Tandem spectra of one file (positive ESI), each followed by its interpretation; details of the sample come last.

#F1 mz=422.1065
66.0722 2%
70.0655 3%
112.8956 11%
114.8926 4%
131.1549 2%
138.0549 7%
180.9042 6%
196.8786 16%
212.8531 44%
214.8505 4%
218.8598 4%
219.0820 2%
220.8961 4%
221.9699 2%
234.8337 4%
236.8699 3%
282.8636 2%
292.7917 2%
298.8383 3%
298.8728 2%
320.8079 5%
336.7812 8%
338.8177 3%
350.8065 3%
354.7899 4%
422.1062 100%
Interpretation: By mass alone: 138.0549 C7H8NO2+, 70.0655 C4H8N+. Formula: undetermined. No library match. Retention 0.3 min.

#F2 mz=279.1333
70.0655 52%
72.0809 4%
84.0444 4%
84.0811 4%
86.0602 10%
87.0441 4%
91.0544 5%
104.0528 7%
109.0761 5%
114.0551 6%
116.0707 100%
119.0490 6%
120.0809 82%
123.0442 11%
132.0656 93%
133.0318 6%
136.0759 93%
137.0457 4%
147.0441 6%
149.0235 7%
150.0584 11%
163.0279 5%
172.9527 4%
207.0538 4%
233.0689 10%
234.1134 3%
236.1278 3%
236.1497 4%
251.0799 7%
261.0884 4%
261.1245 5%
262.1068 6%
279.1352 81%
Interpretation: Tentatively NC(Cc1ccccc1)C(=O)N1CC(O)CC1C(=O)O or a related isomer (C14H18N2O4, [M+H]+). Likely class: Carboxylic acids and derivatives. Retention 0.5 min.
Possible structures for C14H18N2O4 [M+H]+ (probability): NC(Cc1ccccc1)C(=O)N1CC(O)CC1C(=O)O: 0.59; other: 0.41
Peak assignments: 279.1352 C14H19N2O4+ (precursor); 262.1068 C14H16NO4+; 261.1245 C14H17N2O3+; 233.0689 C12H11NO4+•; 149.0235 C8H5O3+; 147.0441 C9H7O2+; 136.0759 C8H10NO+; 132.0656 C5H10NO3+; 123.0442 C7H7O2+; 120.0809 C8H10N+; 119.0490 C8H7O+; 116.0707 C5H10NO2+; 114.0551 C5H8NO2+; 109.0761 C6H9N2+; 91.0544 C7H7+; 87.0441 C4H7O2+; 86.0602 C4H8NO+; 70.0655 C4H8N+

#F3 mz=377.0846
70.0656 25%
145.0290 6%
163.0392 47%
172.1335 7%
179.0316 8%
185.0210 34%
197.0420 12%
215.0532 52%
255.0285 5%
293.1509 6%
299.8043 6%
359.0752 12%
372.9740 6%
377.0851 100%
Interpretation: Precursor loses H2O to 359.0752. By mass alone: 172.1335 C9H18NO2+, 70.0656 C4H8N+. Commonly read as 70.0656 (proline immonium), though other structures fit. Formula: undetermined. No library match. Retention 0.6 min.

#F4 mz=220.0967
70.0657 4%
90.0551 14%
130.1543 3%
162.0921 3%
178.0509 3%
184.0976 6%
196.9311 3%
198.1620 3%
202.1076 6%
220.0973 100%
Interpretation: Ion formula probably C12H14NO3+. Retention 0.7 min.
Peak assignments: 220.0973 C12H14NO3+ (precursor); 178.0509 C9H8NO3+; 162.0921 C10H12NO+; 90.0551 C3H8NO2+; 70.0657 C4H8N+

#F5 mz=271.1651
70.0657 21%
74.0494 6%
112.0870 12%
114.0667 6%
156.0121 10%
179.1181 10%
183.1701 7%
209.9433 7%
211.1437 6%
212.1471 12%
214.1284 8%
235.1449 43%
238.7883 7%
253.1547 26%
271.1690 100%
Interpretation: Precursor loses H2O to 253.1547, 2 H2O to 235.1449, C2H4O2 to 211.1437. Formula candidates: C13H23N2O4+, score 0.93. The first would be C13H22N2O4 as [M+H]+. Under C13H23N2O4+: fragment formulas: 253.1547 C13H21N2O3+, 235.1449 C13H19N2O2+, 211.1437 C11H19N2O2+, 179.1181 C10H15N2O+, 70.0657 C4H8N+. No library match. Retention 0.8 min.

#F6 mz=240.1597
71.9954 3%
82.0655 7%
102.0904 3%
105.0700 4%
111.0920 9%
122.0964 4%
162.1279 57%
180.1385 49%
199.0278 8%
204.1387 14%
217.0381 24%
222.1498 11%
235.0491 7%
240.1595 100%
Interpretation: Ion formula probably C13H22NO3+. Retention 1.5 min.
Peak assignments: 240.1595 C13H22NO3+ (precursor); 222.1498 C13H20NO2+; 204.1387 C13H18NO+; 180.1385 C11H18NO+; 162.1279 C11H16N+; 122.0964 C8H12N+; 105.0700 C8H9+; 82.0655 C5H8N+

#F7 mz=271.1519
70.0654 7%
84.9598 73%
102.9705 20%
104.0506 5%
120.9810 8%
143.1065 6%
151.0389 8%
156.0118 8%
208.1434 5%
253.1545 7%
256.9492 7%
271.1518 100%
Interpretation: By mass alone: 143.1065 C8H15O2+, 70.0654 C4H8N+. Formula: undetermined. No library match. Retention 1.5 min.

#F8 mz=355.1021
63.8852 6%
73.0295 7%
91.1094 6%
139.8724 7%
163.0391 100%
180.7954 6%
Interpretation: C16H19O9+; most likely C16H18O9 as [M+H]+. No structure assigned. Retention 1.6 min.
Possible structures for C16H18O9 [M+H]+ (probability): Chlorogenic Acid, O=C(C=Cc1ccc(O)c(O)c1)OC1CC(O)(C(=O)O)CC(O)C1O: 0.33; other: 0.67
Peak assignments: 163.0391 C9H7O3+

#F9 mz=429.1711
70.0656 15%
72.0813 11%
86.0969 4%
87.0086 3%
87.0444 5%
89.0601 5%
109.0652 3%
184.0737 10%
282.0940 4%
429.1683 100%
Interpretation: By mass alone: 109.0652 C7H9O+, 89.0601 C4H9O2+, 87.0444 C4H7O2+, 86.0969 C5H12N+, 72.0813 C4H10N+, 70.0656 C4H8N+. Commonly read as 89.0601 (polyethylene glycol unit), 70.0656 (proline immonium), though other structures fit. Formula: undetermined. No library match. Retention 2.4 min.

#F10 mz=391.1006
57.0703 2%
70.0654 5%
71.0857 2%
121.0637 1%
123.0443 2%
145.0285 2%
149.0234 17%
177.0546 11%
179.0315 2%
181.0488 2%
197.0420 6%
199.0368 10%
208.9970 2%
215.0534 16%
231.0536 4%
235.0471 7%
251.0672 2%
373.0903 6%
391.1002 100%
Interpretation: Precursor loses H2O to 373.0903. By mass alone: 123.0443 C7H7O2+, 71.0857 C5H11+, 70.0654 C4H8N+, 57.0703 C4H9+. Commonly read as 70.0654 (proline immonium), though other structures fit. Formula: undetermined. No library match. Retention 2.5 min.

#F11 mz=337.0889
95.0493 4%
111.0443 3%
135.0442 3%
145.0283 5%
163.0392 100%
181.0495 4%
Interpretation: Formula candidates: C14H18NaO8+, score 0.26; C11H17N2O10+, score 0.10. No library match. Retention 2.5 min.

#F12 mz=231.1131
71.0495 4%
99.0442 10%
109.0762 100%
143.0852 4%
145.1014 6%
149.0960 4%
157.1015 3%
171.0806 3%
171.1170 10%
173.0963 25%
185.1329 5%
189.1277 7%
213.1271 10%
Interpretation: C13H15N2O2+; most likely C13H14N2O2 as [M+H]+. No structure assigned. Retention 2.7 min.
Peak assignments: 173.0963 C12H13O+; 145.1014 C11H13+; 109.0762 C6H9N2+; 99.0442 C5H7O2+

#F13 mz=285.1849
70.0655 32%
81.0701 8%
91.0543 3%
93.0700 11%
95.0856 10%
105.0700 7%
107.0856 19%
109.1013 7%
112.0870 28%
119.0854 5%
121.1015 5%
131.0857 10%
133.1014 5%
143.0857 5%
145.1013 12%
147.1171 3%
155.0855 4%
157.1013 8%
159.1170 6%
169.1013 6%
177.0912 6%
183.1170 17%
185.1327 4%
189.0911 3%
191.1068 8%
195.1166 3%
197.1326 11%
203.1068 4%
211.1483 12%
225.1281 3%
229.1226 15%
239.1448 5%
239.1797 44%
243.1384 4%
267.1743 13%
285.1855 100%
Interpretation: Precursor loses H2O to 267.1743, CH2O2 to 239.1797, C4H8 to 229.1226. By mass alone: 169.1013 C13H13+, 159.1170 C12H15+, 157.1013 C12H13+, 155.0855 C12H11+, 147.1171 C11H15+, 145.1013 C11H13+, 143.0857 C11H11+, 133.1014 C10H13+, 131.0857 C10H11+, 121.1015 C9H13+, 119.0854 C9H11+, 112.0870 C5H10N3+, 109.1013 C8H13+, 107.0856 C8H11+, 105.0700 C8H9+, 95.0856 C7H11+, 93.0700 C7H9+, 91.0543 C7H7+, 81.0701 C6H9+, 70.0655 C4H8N+. Commonly read as 70.0655 (proline immonium), though other structures fit. Formula: undetermined. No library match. Retention 2.7 min.

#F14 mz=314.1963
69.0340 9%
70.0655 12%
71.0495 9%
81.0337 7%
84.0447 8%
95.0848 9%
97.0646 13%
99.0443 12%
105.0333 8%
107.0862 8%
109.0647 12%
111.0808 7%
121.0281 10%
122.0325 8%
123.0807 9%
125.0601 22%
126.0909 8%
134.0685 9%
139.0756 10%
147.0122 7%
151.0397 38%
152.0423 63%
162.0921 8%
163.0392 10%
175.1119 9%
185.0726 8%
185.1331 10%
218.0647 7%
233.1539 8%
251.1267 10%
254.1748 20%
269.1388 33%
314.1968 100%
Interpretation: Precursor loses C2H7N to 269.1388, C2H4O2 to 254.1748. By mass alone: 139.0756 C8H11O2+, 125.0601 C7H9O2+, 123.0807 C8H11O+, 111.0808 C7H11O+, 109.0647 C7H9O+, 107.0862 C8H11+, 99.0443 C5H7O2+, 97.0646 C6H9O+, 84.0447 C4H6NO+, 81.0337 C5H5O+, 71.0495 C4H7O+, 70.0655 C4H8N+, 69.0340 C4H5O+. Commonly read as 70.0655 (proline immonium), though other structures fit. Formula: undetermined. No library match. Retention 2.8 min.

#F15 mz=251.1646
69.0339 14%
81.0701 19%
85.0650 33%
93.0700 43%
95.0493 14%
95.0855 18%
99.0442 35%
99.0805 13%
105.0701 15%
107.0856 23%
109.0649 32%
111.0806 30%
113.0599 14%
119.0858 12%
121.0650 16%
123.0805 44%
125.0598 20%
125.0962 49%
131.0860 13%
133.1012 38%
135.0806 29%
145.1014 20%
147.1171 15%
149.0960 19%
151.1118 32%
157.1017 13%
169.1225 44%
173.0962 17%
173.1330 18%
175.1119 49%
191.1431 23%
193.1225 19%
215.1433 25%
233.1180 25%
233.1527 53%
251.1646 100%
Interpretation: C15H23O3+; most likely C15H22O3 as [M+H]+. No structure assigned. Retention 2.9 min.
Peak assignments: 251.1646 C15H23O3+ (precursor); 215.1433 C15H19O+; 193.1225 C12H17O2+; 191.1431 C13H19O+; 175.1119 C12H15O+; 173.1330 C13H17+; 173.0962 C12H13O+; 169.1225 C10H17O2+; 157.1017 C12H13+; 151.1118 C10H15O+; 149.0960 C10H13O+; 147.1171 C11H15+; 145.1014 C11H13+; 135.0806 C9H11O+; 133.1012 C10H13+; 131.0860 C10H11+; 125.0962 C8H13O+; 125.0598 C7H9O2+; 123.0805 C8H11O+; 121.0650 C8H9O+; 119.0858 C9H11+; 113.0599 C6H9O2+; 111.0806 C7H11O+; 109.0649 C7H9O+; 107.0856 C8H11+; 105.0701 C8H9+; 99.0805 C6H11O+; 99.0442 C5H7O2+; 95.0855 C7H11+; 95.0493 C6H7O+; 93.0700 C7H9+; 85.0650 C5H9O+; 81.0701 C6H9+; 69.0339 C4H5O+

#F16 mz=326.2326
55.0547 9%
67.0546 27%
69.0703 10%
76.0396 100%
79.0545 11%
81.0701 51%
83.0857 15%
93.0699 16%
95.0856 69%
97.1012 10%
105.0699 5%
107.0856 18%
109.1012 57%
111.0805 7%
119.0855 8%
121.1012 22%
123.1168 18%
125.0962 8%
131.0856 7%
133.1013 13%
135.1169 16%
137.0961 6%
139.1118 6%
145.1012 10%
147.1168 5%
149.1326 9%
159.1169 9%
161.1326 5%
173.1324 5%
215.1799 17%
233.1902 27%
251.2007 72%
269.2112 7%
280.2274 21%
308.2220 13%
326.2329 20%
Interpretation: A weak lead: FA 16:2;O amide of glycine, C18H31NO4, [M+H]+. Retention 3.1 min.
Peak assignments: 326.2329 C18H32NO4+ (precursor); 308.2220 C18H30NO3+; 280.2274 C17H30NO2+; 269.2112 C16H29O3+; 251.2007 C16H27O2+; 233.1902 C16H25O+; 215.1799 C16H23+; 173.1324 C13H17+; 161.1326 C12H17+; 159.1169 C12H15+; 149.1326 C11H17+; 147.1168 C11H15+; 145.1012 C11H13+; 139.1118 C9H15O+; 137.0961 C9H13O+; 135.1169 C10H15+; 133.1013 C10H13+; 131.0856 C10H11+; 125.0962 C8H13O+; 123.1168 C9H15+; 121.1012 C9H13+; 119.0855 C9H11+; 111.0805 C7H11O+; 109.1012 C8H13+; 107.0856 C8H11+; 105.0699 C8H9+; 97.1012 C7H13+; 95.0856 C7H11+; 93.0699 C7H9+; 83.0857 C6H11+; 81.0701 C6H9+; 79.0545 C6H7+; 76.0396 C2H6NO2+; 69.0703 C5H9+; 67.0546 C5H7+; 55.0547 C4H7+

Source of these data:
Sample origin: Homo sapiens
Acquired on: Q Exactive
Sample: method: C18 reverse phase, positive ESI, Q Exactive; clinical group: Staphylococcus aureus device infection; material: saliva swab; time: day 25; treatment: bacteriophage therapy with antibiotics; extract: methanol-water (4:1)
Dataset: Bacteriophage
Tags: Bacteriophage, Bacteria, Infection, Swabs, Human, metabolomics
